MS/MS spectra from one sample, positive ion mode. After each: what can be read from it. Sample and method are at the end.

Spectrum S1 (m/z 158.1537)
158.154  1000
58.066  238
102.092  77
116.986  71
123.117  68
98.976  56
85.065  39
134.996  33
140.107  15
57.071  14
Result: Likely 2,2,6,6-Tetramethyl-4-piperidinol, CC1(C)CC(O)CC(C)(C)N1 (C9H19NO, [M+H]+). Elutes at 1087 s.
Annotated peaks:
  57.071: C4H9+
  58.066: C3H8N+
  85.065: C5H9O+
  102.092: C5H12NO+
  123.117: C9H15+
  158.154: precursor
Ranked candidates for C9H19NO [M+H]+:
  2,2,6,6-Tetramethyl-4-piperidinol, CC1(C)CC(O)CC(C)(C)N1, p=74%
  something else, p=26%

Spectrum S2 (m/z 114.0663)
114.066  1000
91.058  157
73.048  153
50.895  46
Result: Reads as siloxane background ion. Elutes at 1088 s.

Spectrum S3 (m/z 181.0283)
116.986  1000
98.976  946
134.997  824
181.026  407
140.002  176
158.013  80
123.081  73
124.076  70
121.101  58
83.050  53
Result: Reads as calcium adduct ion (CaC6H9N2O2+). Elutes at 1097 s.

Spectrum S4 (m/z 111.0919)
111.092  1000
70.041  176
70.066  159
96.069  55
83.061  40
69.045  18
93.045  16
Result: Ion formula probably C6H11N2+. Elutes at 1102 s.
Annotated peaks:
  69.045: C3H5N2+
  70.066: C4H8N+
  83.061: C4H7N2+
  111.092: precursor

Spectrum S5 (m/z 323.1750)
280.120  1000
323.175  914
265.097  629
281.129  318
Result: Likely 1,4-Bis(N-isopropylamino)anthraquinone, CC(C)Nc1ccc(NC(C)C)c2c1C(=O)c1ccccc1C2=O (C20H22N2O2, [M+H]+). Likely class: Anthracenes. Elutes at 1107 s.
Annotated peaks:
  265.097: C16H13N2O2+
  280.120: C17H16N2O2+•
  281.129: C17H17N2O2+
  323.175: precursor
Ranked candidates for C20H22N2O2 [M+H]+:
  1,4-Bis(N-isopropylamino)anthraquinone, CC(C)Nc1ccc(NC(C)C)c2c1C(=O)c1ccccc1C2=O, p=82%
  something else, p=18%

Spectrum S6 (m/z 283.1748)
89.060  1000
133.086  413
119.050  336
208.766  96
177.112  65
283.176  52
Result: Likely Hexaethylene glycol, OCCOCCOCCOCCOCCOCCO (C12H26O7, [M+H]+). Likely class: Organooxygen compounds. Elutes at 1108 s.
Annotated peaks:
  89.060: C4H9O2+ from *CCOCCO
  119.050: C8H7O+
  133.086: C6H13O3+ from *CCOCCOCCO
  177.112: C8H17O4+ from *CCOCCOCCOCCO
  283.176: precursor
Ranked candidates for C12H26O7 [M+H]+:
  Hexaethylene glycol, OCCOCCOCCOCCOCCOCCO, p=80%
  something else, p=20%

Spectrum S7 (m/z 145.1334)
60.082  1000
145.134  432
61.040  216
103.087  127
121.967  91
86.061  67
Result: [M+H]+ of C7H16N2O; a weak lead is 1,3-Dipropan-2-ylurea, CC(C)NC(=O)NC(C)C or something close to it. Elutes at 1110 s.
Annotated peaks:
  60.082: C3H10N+
  86.061: C4H8NO+
  103.087: C4H11N2O+
  145.134: precursor
Ranked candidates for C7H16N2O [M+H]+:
  1,3-Dipropan-2-ylurea, CC(C)NC(=O)NC(C)C, p=50%
  something else, p=50%

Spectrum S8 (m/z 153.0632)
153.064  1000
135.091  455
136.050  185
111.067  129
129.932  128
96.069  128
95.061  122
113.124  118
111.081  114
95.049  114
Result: Unknown. Elutes at 1118 s.

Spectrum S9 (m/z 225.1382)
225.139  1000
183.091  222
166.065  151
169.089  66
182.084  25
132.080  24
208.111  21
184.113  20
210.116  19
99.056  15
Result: C15H17N2+; most likely C15H16N2 as [M+H]+. No structure assigned. Elutes at 1118 s.
Annotated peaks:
  132.080: C9H10N+
  166.065: C12H8N+
  169.089: C12H11N+•
  182.084: C12H10N2+•
  183.091: C12H11N2+
  184.113: C13H14N+
  225.139: precursor

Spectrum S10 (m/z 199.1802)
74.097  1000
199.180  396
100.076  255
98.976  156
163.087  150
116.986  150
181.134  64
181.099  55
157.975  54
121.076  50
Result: C11H23N2O+; most likely C11H22N2O as [M+H]+. No structure assigned. This scan alone may not settle the call. Elutes at 1119 s.
Annotated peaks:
  74.097: C4H12N+
  100.076: C5H10NO+
  199.180: precursor
Ranked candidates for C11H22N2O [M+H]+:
  3-cyclohexyl-1,1-diethylurea, CCN(CC)C(=O)NC1CCCCC1, p=15%
  3-(cyclopentylmethyl)-1,1-diethylurea, CCN(CC)C(=O)NCC1CCCC1, p=5%
  something else, p=80%

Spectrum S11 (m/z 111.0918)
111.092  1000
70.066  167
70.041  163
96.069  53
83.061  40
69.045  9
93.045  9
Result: Ion formula probably C6H11N2+. Elutes at 1124 s.
Annotated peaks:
  69.045: C3H5N2+
  70.066: C4H8N+
  83.061: C4H7N2+
  111.092: precursor

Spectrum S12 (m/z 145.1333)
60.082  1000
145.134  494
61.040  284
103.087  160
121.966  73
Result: [M+H]+ of C7H16N2O; a weak lead is 1,3-Dipropan-2-ylurea, CC(C)NC(=O)NC(C)C or something close to it. Likely class: Organic carbonic acids and derivatives. Elutes at 1132 s.
Annotated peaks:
  60.082: C3H10N+
  103.087: C4H11N2O+
  145.134: precursor
Ranked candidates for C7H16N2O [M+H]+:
  1,3-Dipropan-2-ylurea, CC(C)NC(=O)NC(C)C, p=50%
  something else, p=50%

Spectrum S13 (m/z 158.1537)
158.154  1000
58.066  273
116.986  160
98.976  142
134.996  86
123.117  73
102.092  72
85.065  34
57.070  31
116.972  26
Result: [M+H]+ of C9H19NO; a weak lead is 2,2,6,6-Tetramethyl-4-piperidinol, CC1(C)CC(O)CC(C)(C)N1 or something close to it. Elutes at 1138 s.
Annotated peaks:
  57.070: C4H9+
  58.066: C3H8N+
  85.065: C5H9O+
  102.092: C5H12NO+
  123.117: C9H15+
  158.154: precursor
Ranked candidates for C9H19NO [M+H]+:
  2,2,6,6-Tetramethyl-4-piperidinol, CC1(C)CC(O)CC(C)(C)N1, p=36%
  something else, p=64%

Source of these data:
Organism or sample type: Homo sapiens
Acquired on: Q-Exactive HF
Study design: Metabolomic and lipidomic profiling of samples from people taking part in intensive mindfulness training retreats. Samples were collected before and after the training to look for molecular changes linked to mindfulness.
Time: before training
Treatment: before mindfulness training (control)
Dataset: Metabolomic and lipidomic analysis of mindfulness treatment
